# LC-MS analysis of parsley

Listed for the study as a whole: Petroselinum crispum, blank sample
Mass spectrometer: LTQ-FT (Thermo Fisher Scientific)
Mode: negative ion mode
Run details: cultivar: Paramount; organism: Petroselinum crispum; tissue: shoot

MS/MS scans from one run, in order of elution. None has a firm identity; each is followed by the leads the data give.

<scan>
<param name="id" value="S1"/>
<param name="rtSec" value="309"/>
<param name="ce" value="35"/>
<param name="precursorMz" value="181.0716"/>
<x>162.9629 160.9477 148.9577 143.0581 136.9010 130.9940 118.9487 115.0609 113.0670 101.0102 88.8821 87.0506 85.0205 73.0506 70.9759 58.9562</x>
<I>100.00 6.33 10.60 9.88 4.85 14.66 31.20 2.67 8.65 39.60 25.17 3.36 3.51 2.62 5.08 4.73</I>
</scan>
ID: Tentative composition C6H13O6-. Much of the strong signal is not assigned to this ion.

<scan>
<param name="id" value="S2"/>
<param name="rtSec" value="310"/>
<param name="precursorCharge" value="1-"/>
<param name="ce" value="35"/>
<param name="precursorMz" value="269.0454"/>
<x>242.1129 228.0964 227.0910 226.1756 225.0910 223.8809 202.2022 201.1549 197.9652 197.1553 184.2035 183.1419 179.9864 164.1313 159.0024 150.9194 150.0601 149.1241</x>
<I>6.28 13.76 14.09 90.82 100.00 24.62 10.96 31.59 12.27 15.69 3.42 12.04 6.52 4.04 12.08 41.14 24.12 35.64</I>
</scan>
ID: Tentative composition C15H9O5-. This scan alone may not settle the call. Much of the strong signal is not assigned to this ion.

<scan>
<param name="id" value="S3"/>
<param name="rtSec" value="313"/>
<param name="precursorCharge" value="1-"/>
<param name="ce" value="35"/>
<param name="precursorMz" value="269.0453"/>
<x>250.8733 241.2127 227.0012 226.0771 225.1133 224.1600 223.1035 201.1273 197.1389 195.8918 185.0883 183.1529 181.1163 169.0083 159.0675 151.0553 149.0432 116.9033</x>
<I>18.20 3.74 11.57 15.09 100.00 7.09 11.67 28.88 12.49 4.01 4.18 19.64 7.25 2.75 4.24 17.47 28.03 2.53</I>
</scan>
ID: Tentative composition C15H9O5-. Much of the strong signal is not assigned to this ion.

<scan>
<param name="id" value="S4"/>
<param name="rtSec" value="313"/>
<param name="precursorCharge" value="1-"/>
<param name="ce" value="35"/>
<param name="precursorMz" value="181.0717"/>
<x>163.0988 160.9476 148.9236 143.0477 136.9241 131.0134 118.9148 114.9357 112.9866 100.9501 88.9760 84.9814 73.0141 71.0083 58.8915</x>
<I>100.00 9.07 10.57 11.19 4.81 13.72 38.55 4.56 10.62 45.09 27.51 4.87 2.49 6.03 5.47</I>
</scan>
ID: Tentative composition C6H13O6-. Much of the strong signal is not assigned to this ion.

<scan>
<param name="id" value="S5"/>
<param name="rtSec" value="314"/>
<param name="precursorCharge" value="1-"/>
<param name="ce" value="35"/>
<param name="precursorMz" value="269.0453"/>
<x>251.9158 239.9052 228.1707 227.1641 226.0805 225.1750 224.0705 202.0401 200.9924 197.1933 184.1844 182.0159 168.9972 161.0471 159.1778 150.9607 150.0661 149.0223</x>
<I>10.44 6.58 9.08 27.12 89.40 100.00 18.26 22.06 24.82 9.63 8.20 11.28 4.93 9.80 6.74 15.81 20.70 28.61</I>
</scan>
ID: Tentative composition C15H9O5-. This scan alone may not settle the call. Much of the strong signal is not assigned to this ion.

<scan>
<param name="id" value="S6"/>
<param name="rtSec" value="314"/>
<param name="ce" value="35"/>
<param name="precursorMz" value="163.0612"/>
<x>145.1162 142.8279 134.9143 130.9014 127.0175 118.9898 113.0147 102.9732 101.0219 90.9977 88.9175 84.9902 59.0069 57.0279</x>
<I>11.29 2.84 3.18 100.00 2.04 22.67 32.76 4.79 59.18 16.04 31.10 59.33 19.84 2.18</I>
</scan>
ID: Tentative composition C6H11O5-. Much of the strong signal is not assigned to this ion.

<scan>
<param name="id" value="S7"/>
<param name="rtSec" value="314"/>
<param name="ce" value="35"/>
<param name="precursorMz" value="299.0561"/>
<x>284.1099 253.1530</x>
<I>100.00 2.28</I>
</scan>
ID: Tentative composition C16H11O6-. Much of the strong signal is not assigned to this ion.

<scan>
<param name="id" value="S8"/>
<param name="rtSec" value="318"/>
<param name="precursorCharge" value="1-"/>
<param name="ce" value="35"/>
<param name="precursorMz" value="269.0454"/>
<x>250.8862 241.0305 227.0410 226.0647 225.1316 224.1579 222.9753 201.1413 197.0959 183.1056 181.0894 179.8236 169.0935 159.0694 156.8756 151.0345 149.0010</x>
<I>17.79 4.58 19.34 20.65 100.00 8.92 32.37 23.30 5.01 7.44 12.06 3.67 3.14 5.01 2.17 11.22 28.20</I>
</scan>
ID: Tentative composition C15H9O5-. This scan alone may not settle the call. Much of the strong signal is not assigned to this ion.

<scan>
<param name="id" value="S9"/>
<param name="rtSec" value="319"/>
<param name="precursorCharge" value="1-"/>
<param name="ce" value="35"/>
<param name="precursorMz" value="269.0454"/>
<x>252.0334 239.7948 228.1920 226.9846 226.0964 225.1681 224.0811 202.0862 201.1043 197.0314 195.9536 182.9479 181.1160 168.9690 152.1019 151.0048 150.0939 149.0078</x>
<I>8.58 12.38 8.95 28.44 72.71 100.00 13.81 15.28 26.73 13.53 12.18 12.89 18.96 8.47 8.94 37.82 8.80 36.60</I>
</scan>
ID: Tentative composition C15H9O5-. This scan alone may not settle the call. Much of the strong signal is not assigned to this ion.

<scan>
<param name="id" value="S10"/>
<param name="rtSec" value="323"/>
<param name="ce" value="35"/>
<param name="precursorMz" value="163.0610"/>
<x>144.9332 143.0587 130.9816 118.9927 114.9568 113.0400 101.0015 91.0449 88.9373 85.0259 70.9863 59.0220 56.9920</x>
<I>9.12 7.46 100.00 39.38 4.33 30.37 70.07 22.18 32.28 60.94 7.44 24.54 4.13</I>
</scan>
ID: Tentative composition C6H11O5-. Much of the strong signal is not assigned to this ion.

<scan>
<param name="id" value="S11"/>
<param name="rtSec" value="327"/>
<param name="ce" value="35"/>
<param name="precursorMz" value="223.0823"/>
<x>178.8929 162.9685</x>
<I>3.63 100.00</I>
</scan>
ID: Ion formula C8H15O7-; adduct and structure open. This scan alone may not settle the call. Much of the strong signal is not assigned to this ion.

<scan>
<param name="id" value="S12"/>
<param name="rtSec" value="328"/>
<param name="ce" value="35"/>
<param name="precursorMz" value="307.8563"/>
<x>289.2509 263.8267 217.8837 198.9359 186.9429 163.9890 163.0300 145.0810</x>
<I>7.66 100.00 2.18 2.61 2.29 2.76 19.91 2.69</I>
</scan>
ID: Ion formula C7H4Br2NO3-; adduct and structure open. This scan alone may not settle the call. Much of the strong signal is not assigned to this ion.

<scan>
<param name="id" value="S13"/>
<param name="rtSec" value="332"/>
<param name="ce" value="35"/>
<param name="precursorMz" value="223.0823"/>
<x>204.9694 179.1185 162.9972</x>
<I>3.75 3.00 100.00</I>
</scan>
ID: Ion formula C8H15O7-; adduct and structure open. This scan alone may not settle the call. Much of the strong signal is not assigned to this ion.

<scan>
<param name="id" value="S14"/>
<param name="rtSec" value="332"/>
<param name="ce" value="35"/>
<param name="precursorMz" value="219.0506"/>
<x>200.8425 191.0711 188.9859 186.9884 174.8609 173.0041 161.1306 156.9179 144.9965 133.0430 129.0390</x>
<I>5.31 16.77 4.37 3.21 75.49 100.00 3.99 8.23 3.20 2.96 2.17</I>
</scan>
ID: Tentative composition C8H11O7-. Much of the strong signal is not assigned to this ion.

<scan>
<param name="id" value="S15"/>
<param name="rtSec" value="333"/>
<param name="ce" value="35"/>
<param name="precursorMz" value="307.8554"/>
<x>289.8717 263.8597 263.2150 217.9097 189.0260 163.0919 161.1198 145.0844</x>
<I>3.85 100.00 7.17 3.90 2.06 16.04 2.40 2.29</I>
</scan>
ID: Tentative composition C7H4Br2NO3-. This scan alone may not settle the call. Much of the strong signal is not assigned to this ion.
